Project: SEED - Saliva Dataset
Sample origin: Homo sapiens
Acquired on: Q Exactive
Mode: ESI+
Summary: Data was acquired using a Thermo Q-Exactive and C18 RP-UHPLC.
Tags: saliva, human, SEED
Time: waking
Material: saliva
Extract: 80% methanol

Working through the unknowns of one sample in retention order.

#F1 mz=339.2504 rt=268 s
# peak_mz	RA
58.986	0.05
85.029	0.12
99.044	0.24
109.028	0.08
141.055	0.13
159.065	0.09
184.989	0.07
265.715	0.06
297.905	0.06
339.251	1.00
Ion formula probably C18H36NaO4+. This scan alone may not settle the call.

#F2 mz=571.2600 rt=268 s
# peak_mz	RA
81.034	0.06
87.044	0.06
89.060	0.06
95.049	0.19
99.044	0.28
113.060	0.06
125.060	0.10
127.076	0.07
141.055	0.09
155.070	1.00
C24H43O15+; most likely C24H42O15 as [M+H]+. No structure assigned.
Peaks: 81.034 C5H5O+ | 87.044 C4H7O2+ | 89.060 C4H9O2+ | 95.049 C6H7O+ | 99.044 C5H7O2+ | 113.060 C6H9O2+ | 125.060 C7H9O2+ | 127.076 C7H11O2+ | 141.055 C7H9O3+ | 155.070 C8H11O3+
Chance of each structure for C24H44O16 [M+H-H2O]+: COCC1OC(OC2C(COC)OC(OC3C(COC)OC(O)C(OC)C3O)C(OC)C2O)C(OC)C(O)C1O 14% | COCC1OC(OC2C(COC)OC(OC3C(COC)OC(O)C(O)C3OC)C(O)C2OC)C(O)C(OC)C1O 6% | COC1C(O)OC(CO)C(OC2OC(CO)C(OC3OC(CO)C(O)C(OC)C3OC)C(OC)C2OC)C1OC 4% | not listed 76%

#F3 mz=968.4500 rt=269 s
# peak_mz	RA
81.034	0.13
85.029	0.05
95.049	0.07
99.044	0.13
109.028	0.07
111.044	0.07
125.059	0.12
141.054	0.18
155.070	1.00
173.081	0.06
Low-mass fragments fit 155.070 C8H11O3+, 141.054 C7H9O3+, 111.044 C6H7O2+, 109.028 C6H5O2+, 99.044 C5H7O2+, 95.049 C6H7O+, 85.029 C4H5O2+, 81.034 C5H5O+.

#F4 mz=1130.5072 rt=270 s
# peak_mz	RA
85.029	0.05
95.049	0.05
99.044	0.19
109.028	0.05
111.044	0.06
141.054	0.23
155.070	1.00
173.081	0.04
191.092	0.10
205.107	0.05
C46H84NO30+; most likely C23H40O15 as [2M+NH4]+. No structure assigned. Another ion of the same compound would help confirm this.
Peaks: 85.029 C4H5O2+ | 95.049 C6H7O+ | 99.044 C5H7O2+ | 109.028 C6H5O2+ | 111.044 C6H7O2+ | 141.054 C7H9O3+ | 155.070 C8H11O3+ | 173.081 C8H13O4+ | 191.092 C8H15O5+ | 205.107 C9H17O5+

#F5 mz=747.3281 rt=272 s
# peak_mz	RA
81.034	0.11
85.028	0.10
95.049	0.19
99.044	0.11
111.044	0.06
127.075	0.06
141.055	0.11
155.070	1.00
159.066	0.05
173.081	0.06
Ion formula probably C31H55O20+. Another ion of the same compound would help confirm this.
Peaks: 81.034 C5H5O+ | 85.028 C4H5O2+ | 95.049 C6H7O+ | 99.044 C5H7O2+ | 111.044 C6H7O2+ | 127.075 C7H11O2+ | 141.055 C7H9O3+ | 155.070 C8H11O3+ | 159.066 C7H11O4+ | 173.081 C8H13O4+

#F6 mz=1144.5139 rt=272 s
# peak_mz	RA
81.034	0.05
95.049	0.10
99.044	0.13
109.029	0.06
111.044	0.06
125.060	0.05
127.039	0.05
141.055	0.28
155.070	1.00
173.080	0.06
Ion formula probably C54H82NO25+. Another ion of the same compound would help confirm this.
Peaks: 81.034 C5H5O+ | 95.049 C6H7O+ | 99.044 C5H7O2+ | 109.029 C6H5O2+ | 111.044 C6H7O2+ | 125.060 C7H9O2+ | 127.039 C6H7O3+ | 141.055 C7H9O3+ | 155.070 C8H11O3+ | 173.080 C8H13O4+

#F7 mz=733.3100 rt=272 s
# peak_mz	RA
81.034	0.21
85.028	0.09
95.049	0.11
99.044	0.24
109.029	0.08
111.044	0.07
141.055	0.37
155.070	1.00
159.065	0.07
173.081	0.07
Low-mass fragments fit 173.081 C8H13O4+, 155.070 C8H11O3+, 141.055 C7H9O3+, 111.044 C6H7O2+, 109.029 C6H5O2+, 99.044 C5H7O2+, 95.049 C6H7O+, 85.028 C4H5O2+, 81.034 C5H5O+.

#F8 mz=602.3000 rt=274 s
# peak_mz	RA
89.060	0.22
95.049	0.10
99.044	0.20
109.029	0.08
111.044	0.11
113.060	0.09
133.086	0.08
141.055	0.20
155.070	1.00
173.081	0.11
C25H48NO15+; most likely C25H44O15 as [M+NH4]+. No structure assigned.
Peaks: 89.060 C4H9O2+ | 95.049 C6H7O+ | 99.044 C5H7O2+ | 109.029 C6H5O2+ | 111.044 C6H7O2+ | 113.060 C6H9O2+ | 133.086 C6H13O3+ | 141.055 C7H9O3+ | 155.070 C8H11O3+ | 173.081 C8H13O4+

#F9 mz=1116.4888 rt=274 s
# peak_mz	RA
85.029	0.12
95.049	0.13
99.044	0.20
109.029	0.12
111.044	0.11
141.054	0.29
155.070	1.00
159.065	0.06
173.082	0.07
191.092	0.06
Low-mass fragments fit 155.070 C8H11O3+, 141.054 C7H9O3+, 111.044 C6H7O2+, 109.029 C6H5O2+, 99.044 C5H7O2+, 95.049 C6H7O+, 85.029 C4H5O2+.

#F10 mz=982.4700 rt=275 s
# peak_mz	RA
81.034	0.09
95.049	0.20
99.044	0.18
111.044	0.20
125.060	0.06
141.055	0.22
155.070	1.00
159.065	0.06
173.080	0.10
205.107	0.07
Low-mass fragments fit 155.070 C8H11O3+, 141.055 C7H9O3+, 125.060 C7H9O2+, 111.044 C6H7O2+, 99.044 C5H7O2+, 95.049 C6H7O+, 81.034 C5H5O+.

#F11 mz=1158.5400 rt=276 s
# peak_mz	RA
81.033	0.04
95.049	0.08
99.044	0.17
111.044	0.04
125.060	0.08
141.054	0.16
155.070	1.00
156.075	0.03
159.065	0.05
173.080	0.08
Ion formula probably C48H88NO30+.
Peaks: 95.049 C6H7O+ | 99.044 C5H7O2+ | 125.060 C7H9O2+ | 141.054 C7H9O3+ | 155.070 C8H11O3+ | 159.065 C7H11O4+ | 173.080 C8H13O4+
Chance of each structure for C48H84O30 [M+NH4]+: COCC1OC2OC3C(COC)OC(OC4C(COC)OC(OC5C(COC)OC(OC6C(COC)OC(OC7C(COC)OC(OC1C(O)C2OC)C(OC)C7O)C(OC)C6O)C(OC)C5O)C(OC)C4O)C(OC)C3O 30% | COC1C2OC(CO)C(OC3OC(CO)C(OC4OC(CO)C(OC5OC(CO)C(OC6OC(CO)C(OC7OC(CO)C(O2)C(OC)C7OC)C(OC)C6OC)C(OC)C5OC)C(OC)C4OC)C(OC)C3OC)C1OC 8% | not listed 62%

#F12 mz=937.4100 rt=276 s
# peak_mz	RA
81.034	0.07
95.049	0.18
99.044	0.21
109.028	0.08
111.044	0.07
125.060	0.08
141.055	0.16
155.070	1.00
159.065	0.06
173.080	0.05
Low-mass fragments fit 159.065 C7H11O4+, 155.070 C8H11O3+, 141.055 C7H9O3+, 125.060 C7H9O2+, 111.044 C6H7O2+, 99.044 C5H7O2+, 95.049 C6H7O+, 81.034 C5H5O+.

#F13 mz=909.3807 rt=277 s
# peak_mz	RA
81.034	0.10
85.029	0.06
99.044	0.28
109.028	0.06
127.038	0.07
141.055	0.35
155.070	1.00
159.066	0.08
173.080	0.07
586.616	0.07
Low-mass fragments fit 155.070 C8H11O3+, 141.055 C7H9O3+, 109.028 C6H5O2+, 99.044 C5H7O2+, 85.029 C4H5O2+, 81.034 C5H5O+.

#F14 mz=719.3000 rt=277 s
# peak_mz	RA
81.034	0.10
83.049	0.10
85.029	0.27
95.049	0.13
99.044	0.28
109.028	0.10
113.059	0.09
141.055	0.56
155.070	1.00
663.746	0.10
Low-mass fragments fit 155.070 C8H11O3+, 141.055 C7H9O3+, 113.059 C6H9O2+, 109.028 C6H5O2+, 99.044 C5H7O2+, 95.049 C6H7O+, 85.029 C4H5O2+, 83.049 C5H7O+, 81.034 C5H5O+.

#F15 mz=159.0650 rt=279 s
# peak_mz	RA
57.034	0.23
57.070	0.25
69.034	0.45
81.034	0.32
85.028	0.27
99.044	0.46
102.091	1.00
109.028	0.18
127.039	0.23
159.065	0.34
C7H11O4+; most likely C7H10O4 as [M+H]+. No structure assigned.
Peaks: 57.034 C3H5O+ (C4H6O3 lost) | 57.070 C4H9+ (C3H2O4 lost) | 69.034 C4H5O+ (C3H6O3 lost) | 81.034 C5H5O+ (C2H6O3 lost) | 85.028 C4H5O2+ (C3H6O2 lost) | 99.044 C5H7O2+ (C2H4O2 lost) | 109.028 C6H5O2+ (CH6O2 lost) | 127.039 C6H7O3+ (CH4O lost) | 159.065 precursor
